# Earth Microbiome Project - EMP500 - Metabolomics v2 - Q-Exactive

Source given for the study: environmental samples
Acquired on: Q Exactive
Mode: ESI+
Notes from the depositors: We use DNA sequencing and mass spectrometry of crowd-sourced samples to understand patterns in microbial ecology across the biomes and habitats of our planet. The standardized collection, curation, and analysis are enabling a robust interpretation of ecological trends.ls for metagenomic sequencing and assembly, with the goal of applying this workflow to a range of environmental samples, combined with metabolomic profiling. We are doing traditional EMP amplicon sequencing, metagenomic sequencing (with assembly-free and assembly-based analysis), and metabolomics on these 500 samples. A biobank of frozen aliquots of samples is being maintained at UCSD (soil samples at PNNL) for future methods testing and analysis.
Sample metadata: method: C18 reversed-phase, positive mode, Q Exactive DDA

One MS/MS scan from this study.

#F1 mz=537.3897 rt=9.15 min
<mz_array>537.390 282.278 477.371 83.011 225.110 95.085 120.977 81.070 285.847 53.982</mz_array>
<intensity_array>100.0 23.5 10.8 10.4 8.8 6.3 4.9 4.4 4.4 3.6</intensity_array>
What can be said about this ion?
Low-mass fragments fit 95.085 C7H11+, 81.070 C6H9+. No formula scored well. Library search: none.
